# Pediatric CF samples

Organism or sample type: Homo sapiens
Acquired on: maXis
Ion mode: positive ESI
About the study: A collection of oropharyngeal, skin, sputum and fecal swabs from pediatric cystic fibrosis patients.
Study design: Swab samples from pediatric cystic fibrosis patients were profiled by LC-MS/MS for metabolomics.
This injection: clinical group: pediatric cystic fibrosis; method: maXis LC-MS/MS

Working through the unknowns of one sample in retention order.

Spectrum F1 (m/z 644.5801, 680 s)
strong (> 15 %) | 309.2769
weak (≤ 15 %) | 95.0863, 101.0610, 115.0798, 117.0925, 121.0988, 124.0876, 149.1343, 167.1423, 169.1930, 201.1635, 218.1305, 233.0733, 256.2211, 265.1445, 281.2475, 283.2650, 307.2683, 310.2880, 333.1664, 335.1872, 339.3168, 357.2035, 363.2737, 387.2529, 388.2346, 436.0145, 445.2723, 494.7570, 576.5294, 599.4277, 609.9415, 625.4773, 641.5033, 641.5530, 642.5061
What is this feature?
Tentative formulas, best first: C38H78NO6+ (score 0.20, explains 30%). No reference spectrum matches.

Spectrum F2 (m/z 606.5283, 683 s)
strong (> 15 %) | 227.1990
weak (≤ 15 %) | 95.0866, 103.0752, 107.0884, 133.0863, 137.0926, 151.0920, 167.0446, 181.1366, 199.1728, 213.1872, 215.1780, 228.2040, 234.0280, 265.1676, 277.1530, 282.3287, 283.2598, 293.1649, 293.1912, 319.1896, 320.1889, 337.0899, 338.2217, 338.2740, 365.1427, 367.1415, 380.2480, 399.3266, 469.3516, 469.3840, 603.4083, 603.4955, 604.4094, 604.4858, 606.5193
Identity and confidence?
Ion formula probably C34H72NO7+.
Assigned peaks: 227.1990 C14H27O2+ | 103.0752 C5H11O2+

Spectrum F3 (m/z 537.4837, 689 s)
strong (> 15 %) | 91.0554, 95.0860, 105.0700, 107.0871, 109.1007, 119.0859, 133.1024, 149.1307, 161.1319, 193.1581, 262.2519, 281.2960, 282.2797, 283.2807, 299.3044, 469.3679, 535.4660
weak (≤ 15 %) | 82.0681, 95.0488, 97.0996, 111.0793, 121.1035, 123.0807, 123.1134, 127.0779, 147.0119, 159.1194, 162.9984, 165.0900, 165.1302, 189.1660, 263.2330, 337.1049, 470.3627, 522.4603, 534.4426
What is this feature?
By mass alone: 161.1319 C12H17+, 123.0807 C8H11O+, 119.0859 C9H11+, 109.1007 C8H13+, 105.0700 C8H9+, 95.0860 C7H11+. Formula: undetermined. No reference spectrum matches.
